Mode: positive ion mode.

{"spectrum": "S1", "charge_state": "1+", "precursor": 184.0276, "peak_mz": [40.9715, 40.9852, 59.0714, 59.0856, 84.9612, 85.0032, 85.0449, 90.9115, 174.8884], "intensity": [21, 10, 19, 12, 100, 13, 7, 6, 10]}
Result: Reads as inorganic or metal-containing ion. (p = 0.65). Observed at 766 s.

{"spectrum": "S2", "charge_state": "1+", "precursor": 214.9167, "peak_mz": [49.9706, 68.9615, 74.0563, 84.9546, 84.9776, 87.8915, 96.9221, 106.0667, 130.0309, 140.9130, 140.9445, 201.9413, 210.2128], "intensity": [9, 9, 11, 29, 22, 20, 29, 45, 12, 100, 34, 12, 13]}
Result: Reads as inorganic or metal-containing ion. (p = 0.65). Observed at 767 s.

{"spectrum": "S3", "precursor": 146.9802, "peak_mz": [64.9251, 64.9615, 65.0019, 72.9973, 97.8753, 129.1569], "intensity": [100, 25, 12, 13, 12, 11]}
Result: Reads as inorganic or metal-containing ion. (p = 0.65). Observed at 769 s.

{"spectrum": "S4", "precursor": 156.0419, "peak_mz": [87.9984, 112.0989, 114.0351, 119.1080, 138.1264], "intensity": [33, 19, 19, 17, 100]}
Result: Ion formula probably C3H11NO4P+. Some main peaks are unassigned, so the spectrum may be mixed. Observed at 813 s.

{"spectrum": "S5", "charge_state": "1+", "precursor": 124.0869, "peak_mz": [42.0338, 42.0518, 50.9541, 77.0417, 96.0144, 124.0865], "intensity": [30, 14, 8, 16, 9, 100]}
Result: Ion C6H10N3+, likely [M+H]+ of C6H9N3; structure open. Observed at 836 s.

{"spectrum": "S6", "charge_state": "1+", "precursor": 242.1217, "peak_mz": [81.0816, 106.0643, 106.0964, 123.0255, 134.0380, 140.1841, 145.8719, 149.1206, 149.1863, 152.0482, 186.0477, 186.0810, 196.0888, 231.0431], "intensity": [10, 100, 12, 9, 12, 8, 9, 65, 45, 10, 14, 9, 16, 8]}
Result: No annotation. Observed at 838 s.

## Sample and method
Preparation in this study: Urine frozen at -80 C; analysed by Q-TOF LC-MS/MS in positive mode; pooled group samples injected at two volumes.
Study design: Urine metabolomics of patients with minimal change disease and focal segmental glomerulosclerosis compared with healthy controls, to understand glomerular disease pathophysiology. These runs are pooled urine samples per group acquired for MS/MS in positive mode.
Run type: pooled QC
Method: Q-TOF LC-MS/MS positive mode
Project: Metabolomics Workbench ST000329 - GNPS - Minimal change disease and focal segmental sclerosis in urine
Keywords: Metabolomics Workbench, ST000329, Metabolomics
